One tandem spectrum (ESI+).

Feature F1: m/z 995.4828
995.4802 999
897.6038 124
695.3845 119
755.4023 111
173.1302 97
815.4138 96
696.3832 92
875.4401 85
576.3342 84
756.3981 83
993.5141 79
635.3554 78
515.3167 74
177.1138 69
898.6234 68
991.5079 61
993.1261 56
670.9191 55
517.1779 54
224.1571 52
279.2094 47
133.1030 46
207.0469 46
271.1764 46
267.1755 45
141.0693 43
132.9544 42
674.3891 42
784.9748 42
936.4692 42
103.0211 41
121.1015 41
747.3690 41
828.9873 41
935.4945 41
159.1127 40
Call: Tentative composition C48H76NaO20+. Confidence 0.59. RT 394 s.
Assigned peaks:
- 995.4802: precursor
- 815.4138: C42H64NaO14+ (C6H12O6 lost)
- 696.3832: C38H57NaO10+•
- 674.3891: C34H58O13+•
- 635.3554: C36H52NaO8+
- 207.0469: C5H12NaO7+
- 141.0693: C11H9+
- 121.1015: C9H13+
Possible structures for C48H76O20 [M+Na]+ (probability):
- CC1(C)CCC2(C(=O)OC3OC(CO)C(O)C(O)C3O)CCC3(C)C(=CCC4C5(C)CCC(OC6OC(CO)C(O)C(OC7OC(C(=O)O)C(O)C(O)C7O)C6O)C(C)(CO)C5CCC43C)C2C1: 8%
- COC(=O)C1OC(OC2C(O)CC3(C)C(CCC4(C)C3CC=C3C5CC(C)(C)CCC5(C(=O)OC5OC(CO)C(O)C(O)C5O)CCC34C)C2(C)CO)C(O)C(O)C1OC1OCC(O)C(O)C1O: 3%
- CC1(C)CCC2(C(=O)OC3OC(CO)C(O)C(O)C3O)C(O)CC3(C)C(=CCC4C5(C)CCC(OC6OC(CO)C(O)C(O)C6OC6OC(C(=O)O)C(O)C(O)C6O)C(C)(C)C5CCC43C)C2C1: 3%
- not listed: 86%

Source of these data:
Sample origin: Homo sapiens
MS platform: maXis impact HD
Sample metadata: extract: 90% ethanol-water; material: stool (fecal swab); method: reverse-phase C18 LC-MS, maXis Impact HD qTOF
Project: American Gut Phase 1 - Metabolomics
Accession: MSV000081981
